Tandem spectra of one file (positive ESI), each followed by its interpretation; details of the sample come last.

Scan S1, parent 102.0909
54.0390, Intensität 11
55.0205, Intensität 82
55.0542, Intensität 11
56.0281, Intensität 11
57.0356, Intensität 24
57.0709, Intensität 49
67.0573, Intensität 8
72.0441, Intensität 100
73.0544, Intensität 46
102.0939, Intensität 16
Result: Best ion formula, uncertain: C5H12NO+. The call may need more than this one scan. Elutes at 174 s.

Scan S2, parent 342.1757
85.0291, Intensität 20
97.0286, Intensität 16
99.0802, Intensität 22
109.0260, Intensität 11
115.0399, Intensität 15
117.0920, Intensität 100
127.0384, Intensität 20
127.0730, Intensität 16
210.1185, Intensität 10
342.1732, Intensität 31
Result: Best ion formula, uncertain: C13H28NO9+. (p = 0.55). Elutes at 167 s.
Peaks: 85.0291 C4H5O2+; 97.0286 C5H5O2+; 99.0802 C6H11O+; 115.0399 C5H7O3+; 117.0920 C6H13O2+; 127.0384 C6H7O3+; 342.1732 precursor

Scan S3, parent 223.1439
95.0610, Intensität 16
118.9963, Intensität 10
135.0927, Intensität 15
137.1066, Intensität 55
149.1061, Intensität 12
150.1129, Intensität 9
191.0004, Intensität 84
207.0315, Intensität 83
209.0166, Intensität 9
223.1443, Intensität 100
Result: Best ion formula, uncertain: C12H19N2O2+. Elutes at 160 s.

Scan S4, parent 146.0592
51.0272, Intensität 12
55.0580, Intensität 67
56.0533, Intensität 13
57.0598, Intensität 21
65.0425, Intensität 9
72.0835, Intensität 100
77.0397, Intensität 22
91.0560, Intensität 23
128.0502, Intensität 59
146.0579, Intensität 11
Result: Best ion formula, uncertain: C9H8NO+. A better scan would help confirm this. Some main peaks are unassigned, so the spectrum may be mixed. Elutes at 165 s.

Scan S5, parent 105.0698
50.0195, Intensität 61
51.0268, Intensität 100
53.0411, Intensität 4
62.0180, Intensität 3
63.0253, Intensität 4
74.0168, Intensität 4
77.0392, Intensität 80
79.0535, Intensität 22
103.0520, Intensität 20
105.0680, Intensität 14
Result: The ion is C8H9+. A better scan would help confirm this. Some main peaks are unassigned, so the spectrum may be mixed. Elutes at 165 s.

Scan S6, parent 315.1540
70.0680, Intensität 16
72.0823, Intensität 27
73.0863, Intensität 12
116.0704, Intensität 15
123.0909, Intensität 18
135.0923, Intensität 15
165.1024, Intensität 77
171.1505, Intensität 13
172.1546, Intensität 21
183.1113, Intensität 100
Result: Neutral losses: C5H8O4 to 183.1113, C6H12O6 to 135.0923. Fragments with one fitting formula: 172.1546 C7H18N5+, 171.1505 C9H19N2O+, 116.0704 C5H10NO2+. Elutes at 166 s.

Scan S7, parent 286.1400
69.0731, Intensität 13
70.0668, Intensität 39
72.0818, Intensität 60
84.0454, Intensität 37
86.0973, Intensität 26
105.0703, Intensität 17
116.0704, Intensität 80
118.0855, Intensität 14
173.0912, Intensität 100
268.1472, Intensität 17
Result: Ranked ion formulas (unconfirmed): C12H20N3O5+ 0.85. If right, neutral C12H19N3O5, [M+H]+. Assuming C12H20N3O5+: assigned ions: 173.0912 C7H13N2O3+, 118.0855 C5H12NO2+, 116.0704 C5H10NO2+, 105.0703 C8H9+, 86.0973 C5H12N+, 84.0454 C4H6NO+, 72.0818 C4H10N+. Elutes at 160 s.

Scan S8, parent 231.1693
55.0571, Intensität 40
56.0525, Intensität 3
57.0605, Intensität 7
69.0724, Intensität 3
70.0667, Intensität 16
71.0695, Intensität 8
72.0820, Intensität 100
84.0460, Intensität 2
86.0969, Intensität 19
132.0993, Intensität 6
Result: [M+H]+ of C11H22N2O3; a weak lead is ValylIsoleucine, CCC(C)C(NC(=O)C(N)C(C)C)C(=O)O or something close to it. Likely class: Carboxylic acids and derivatives. A better scan would help confirm this. (p = 0.51). Elutes at 168 s.
Peaks: 72.0820 C4H10N+; 86.0969 C5H12N+

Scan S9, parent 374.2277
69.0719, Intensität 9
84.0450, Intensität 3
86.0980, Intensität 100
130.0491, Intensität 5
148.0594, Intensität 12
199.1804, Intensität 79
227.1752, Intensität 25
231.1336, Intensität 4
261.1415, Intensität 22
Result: The ion is C17H32N3O6+. Some main peaks are unassigned, so the spectrum may be mixed. Elutes at 165 s.

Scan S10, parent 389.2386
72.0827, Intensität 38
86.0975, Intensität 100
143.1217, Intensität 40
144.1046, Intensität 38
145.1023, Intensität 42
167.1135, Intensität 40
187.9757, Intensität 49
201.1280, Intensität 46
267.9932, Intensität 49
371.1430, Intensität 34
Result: Fragments with one fitting formula: 145.1023 C11H13+, 86.0975 C5H12N+. Elutes at 174 s.

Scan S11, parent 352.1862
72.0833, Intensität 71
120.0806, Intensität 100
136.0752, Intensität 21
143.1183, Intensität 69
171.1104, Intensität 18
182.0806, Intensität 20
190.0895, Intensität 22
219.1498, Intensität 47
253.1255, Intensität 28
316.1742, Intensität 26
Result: Ion C17H26N3O5+, likely [M+H]+ of C17H25N3O5; structure open. (p = 0.76). Elutes at 170 s.
Structure candidates for C17H25N3O5 [M+H]+, most likely first: Ala-Val-Tyr, CC(N)C(=O)NC(C(=O)NC(Cc1ccc(O)cc1)C(=O)O)C(C)C, p=0.10; Val-Ala-Tyr, CC(NC(=O)C(N)C(C)C)C(=O)NC(Cc1ccc(O)cc1)C(=O)O, p=0.09; Gly-Leu-Tyr, CC(C)CC(NC(=O)CN)C(=O)NC(Cc1ccc(O)cc1)C(=O)O, p=0.06; Val-Phe-Ser, CC(C)C(N)C(=O)NC(Cc1ccccc1)C(=O)NC(CO)C(=O)O, p=0.05; Phe-Val-Ser, CC(C)C(NC(=O)C(N)Cc1ccccc1)C(=O)NC(CO)C(=O)O, p=0.04; other, p=0.66
Peaks: 120.0806 C8H10N+; 136.0752 C8H10NO+; 143.1183 C7H15N2O+; 182.0806 C9H12NO3+; 219.1498 C13H19N2O+

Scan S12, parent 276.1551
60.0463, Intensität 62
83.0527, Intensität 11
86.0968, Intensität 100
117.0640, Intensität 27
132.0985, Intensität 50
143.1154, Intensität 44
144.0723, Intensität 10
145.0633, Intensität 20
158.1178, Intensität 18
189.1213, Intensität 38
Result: Best ion formula, uncertain: C11H22N3O5+. A better scan would help confirm this. Elutes at 160 s.

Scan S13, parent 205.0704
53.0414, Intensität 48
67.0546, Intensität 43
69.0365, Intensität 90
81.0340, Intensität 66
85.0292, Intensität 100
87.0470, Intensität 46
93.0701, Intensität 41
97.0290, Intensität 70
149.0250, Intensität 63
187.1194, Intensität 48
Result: The ion is C8H13O6+. A better scan would help confirm this. Some main peaks are unassigned, so the spectrum may be mixed. Elutes at 163 s.

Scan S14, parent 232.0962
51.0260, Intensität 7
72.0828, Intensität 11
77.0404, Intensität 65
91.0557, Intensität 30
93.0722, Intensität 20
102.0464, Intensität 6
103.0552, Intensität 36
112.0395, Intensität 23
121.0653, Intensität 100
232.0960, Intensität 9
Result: Best ion formula, uncertain: C13H14NO3+. The call may need more than this one scan. (p = 0.67). Elutes at 173 s.
Peaks: 103.0552 C8H7+; 112.0395 C5H6NO2+; 121.0653 C8H9O+; 232.0960 precursor

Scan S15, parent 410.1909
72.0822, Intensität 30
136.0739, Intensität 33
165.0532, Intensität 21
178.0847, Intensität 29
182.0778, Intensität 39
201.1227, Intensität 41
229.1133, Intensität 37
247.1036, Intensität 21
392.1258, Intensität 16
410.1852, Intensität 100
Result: Unknown. Elutes at 168 s.

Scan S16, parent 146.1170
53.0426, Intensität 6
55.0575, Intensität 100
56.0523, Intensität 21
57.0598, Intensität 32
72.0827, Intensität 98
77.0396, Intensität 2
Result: The ion is C7H16NO2+. Some main peaks are unassigned, so the spectrum may be mixed. Elutes at 161 s.

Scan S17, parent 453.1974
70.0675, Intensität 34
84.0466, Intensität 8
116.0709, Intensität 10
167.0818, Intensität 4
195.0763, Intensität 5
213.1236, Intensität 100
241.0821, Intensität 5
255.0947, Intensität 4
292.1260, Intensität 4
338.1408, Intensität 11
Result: The ion is C20H29N4O8+. Likely class: Polypeptides. (p = 0.97). Elutes at 161 s.
Structure candidates for C20H30N4O9 [M+H-H2O]+, most likely first: NC(CCC(=O)O)C(=O)NC(CCC(=O)O)C(=O)N1CCCC1C(=O)N1CCCC1C(=O)O (in silico), p=0.21; other, p=0.79
Peaks: 116.0709 C5H10NO2+; 167.0818 C8H11N2O2+; 195.0763 C9H11N2O3+; 213.1236 C10H17N2O3+; 241.0821 C10H13N2O5+

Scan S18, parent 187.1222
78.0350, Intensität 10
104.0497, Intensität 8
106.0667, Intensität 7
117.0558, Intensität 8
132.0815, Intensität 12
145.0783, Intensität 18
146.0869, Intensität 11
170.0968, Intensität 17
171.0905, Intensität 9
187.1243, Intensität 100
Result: Neutral losses: NH3 to 170.0968. Fragments with one fitting formula: 170.0968 C12H12N+, 132.0815 C9H10N+, 104.0497 C7H6N+, 78.0350 C5H4N+. Elutes at 172 s.

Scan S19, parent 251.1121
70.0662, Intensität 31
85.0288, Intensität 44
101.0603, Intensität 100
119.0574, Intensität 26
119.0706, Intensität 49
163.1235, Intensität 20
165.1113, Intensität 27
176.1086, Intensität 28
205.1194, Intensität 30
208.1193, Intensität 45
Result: Neutral losses: C3H2O3 to 165.1113, C5H8O4 to 119.0706. Fragments with one fitting formula: 119.0706 C5H11O3+, 101.0603 C5H9O2+, 85.0288 C4H5O2+, 70.0662 C4H8N+. Elutes at 164 s.

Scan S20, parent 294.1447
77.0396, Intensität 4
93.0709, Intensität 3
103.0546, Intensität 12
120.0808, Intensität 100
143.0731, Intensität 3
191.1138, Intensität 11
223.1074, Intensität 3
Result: [M+H]+ of C14H19N3O4; probably Phe-Ala-Gly, CC(NC(=O)C(N)Cc1ccccc1)C(=O)NCC(=O)O or a near isomer. Likely class: Polypeptides. (p = 0.74). Elutes at 160 s.
Structure candidates for C14H19N3O4 [M+H]+, most likely first: Phe-Ala-Gly, CC(NC(=O)C(N)Cc1ccccc1)C(=O)NCC(=O)O, p=0.74; other, p=0.26
Peaks: 103.0546 C8H7+; 120.0808 C8H10N+

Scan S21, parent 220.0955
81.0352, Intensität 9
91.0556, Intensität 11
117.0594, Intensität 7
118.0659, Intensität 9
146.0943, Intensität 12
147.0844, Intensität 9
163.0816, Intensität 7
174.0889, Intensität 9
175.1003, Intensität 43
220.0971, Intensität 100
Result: The ion is C12H14NO3+. Elutes at 171 s.

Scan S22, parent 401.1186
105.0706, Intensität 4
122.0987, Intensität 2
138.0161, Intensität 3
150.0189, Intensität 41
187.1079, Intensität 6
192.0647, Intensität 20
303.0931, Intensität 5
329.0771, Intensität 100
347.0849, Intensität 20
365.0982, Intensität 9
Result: Ranked ion formulas (unconfirmed): C16H21N2O10+ 0.57. If right, neutral C16H20N2O10, [M+H]+. Assuming C16H21N2O10+: fragments: 365.0982 C16H17N2O8+, 329.0771 C16H13N2O6+, 192.0647 C10H10NO3+, 187.1079 C8H15N2O3+, 150.0189 C7H4NO3+. Elutes at 160 s.

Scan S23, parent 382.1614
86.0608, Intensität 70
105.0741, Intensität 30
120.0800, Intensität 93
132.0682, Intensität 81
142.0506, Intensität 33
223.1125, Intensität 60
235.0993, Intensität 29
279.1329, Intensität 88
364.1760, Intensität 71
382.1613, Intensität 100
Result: Best ion formula, uncertain: C17H24N3O7+. The call may need more than this one scan. (p = 0.54). Elutes at 167 s.
Structure candidates for C17H23N3O7 [M+H]+, most likely first: Phe-Glu-Ser, NC(Cc1ccccc1)C(=O)NC(CCC(=O)O)C(=O)NC(CO)C(=O)O, p=0.11; Glu-Phe-Ser, NC(CCC(=O)O)C(=O)NC(Cc1ccccc1)C(=O)NC(CO)C(=O)O, p=0.05; other, p=0.84
Peaks: 86.0608 C4H8NO+; 120.0800 C8H10N+; 132.0682 C8H8N2+•; 142.0506 C6H8NO3+; 223.1125 C16H15O+; 235.0993 C16H13NO+•; 279.1329 C14H19N2O4+; 382.1613 precursor

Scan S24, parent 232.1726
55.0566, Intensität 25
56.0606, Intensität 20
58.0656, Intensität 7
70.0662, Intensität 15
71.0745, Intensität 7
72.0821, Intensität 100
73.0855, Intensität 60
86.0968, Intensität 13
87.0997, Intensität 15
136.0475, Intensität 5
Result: Best ion formula, uncertain: C11H23N2O3+. What was isolated is the M+1 isotope of that ion. Elutes at 167 s.

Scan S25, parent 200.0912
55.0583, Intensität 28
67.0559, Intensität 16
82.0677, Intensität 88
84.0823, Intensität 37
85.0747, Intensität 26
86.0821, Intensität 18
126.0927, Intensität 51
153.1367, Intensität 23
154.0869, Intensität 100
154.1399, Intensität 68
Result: Best ion formula, uncertain: C9H14NO4+. The call may need more than this one scan. Some main peaks are unassigned, so the spectrum may be mixed. Elutes at 173 s.

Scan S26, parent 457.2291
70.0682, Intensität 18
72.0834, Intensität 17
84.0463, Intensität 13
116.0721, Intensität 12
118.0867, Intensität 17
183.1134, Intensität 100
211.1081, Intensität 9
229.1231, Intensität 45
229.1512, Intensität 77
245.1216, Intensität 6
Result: Ion C20H33N4O8+, likely [M+H]+ of C20H32N4O8; structure open. (p = 0.89). Elutes at 170 s.
Peaks: 118.0867 C5H12NO2+; 183.1134 C9H15N2O2+; 211.1081 C10H15N2O3+; 229.1231 C15H17O2+

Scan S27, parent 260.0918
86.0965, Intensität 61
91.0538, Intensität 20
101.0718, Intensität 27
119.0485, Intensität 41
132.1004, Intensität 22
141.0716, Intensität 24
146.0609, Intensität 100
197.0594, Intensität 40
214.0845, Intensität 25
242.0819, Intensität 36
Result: Ion C14H14NO4+, likely [M+H]+ of C14H13NO4; structure open. (p = 0.83). Elutes at 163 s.
Peaks: 91.0538 C7H7+; 119.0485 C8H7O+; 146.0609 C9H8NO+; 197.0594 C13H9O2+; 242.0819 C14H12NO3+

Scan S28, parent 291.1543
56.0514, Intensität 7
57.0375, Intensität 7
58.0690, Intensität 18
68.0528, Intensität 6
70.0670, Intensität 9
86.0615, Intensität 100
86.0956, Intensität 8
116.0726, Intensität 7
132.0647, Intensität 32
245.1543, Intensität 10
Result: Fragments with one fitting formula: 132.0647 C5H10NO3+, 86.0956 C5H12N+. Elutes at 166 s.

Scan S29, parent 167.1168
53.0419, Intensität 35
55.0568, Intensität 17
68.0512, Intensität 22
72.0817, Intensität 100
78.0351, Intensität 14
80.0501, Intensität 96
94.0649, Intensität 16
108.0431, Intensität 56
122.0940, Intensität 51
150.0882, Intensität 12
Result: Neutral losses: C3H9N to 108.0431. Fragments with one fitting formula: 94.0649 C6H8N+, 80.0501 C5H6N+, 72.0817 C4H10N+. Elutes at 173 s.

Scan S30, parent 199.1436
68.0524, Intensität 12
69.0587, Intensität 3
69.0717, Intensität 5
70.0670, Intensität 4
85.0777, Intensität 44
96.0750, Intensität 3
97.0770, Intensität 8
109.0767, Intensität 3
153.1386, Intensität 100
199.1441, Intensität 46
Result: Ion C10H19N2O2+, likely [M+H]+ of C10H18N2O2; structure open. Likely class: Carboxylic acids and derivatives. A better scan would help confirm this. (p = 0.92). Elutes at 169 s.
Structure candidates for C10H18N2O2 [M+H]+, most likely first: 2-(3-cyanopropylamino)-4-methylpentanoic acid, CC(C)CC(NCCCC#N)C(=O)O, p=0.38; 2-(3,4-dihydro-2H-pyrrol-5-ylamino)-4-methylpentanoic acid, CC(C)CC(NC1=NCCC1)C(=O)O, p=0.21; other, p=0.41
Peaks: 97.0770 C5H9N2+; 153.1386 C9H17N2+; 199.1441 precursor

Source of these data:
Source given for the study: vinegar
MS platform: Agilent 5977B,  TripleTOF5600
Material: commercial vinegar
Title: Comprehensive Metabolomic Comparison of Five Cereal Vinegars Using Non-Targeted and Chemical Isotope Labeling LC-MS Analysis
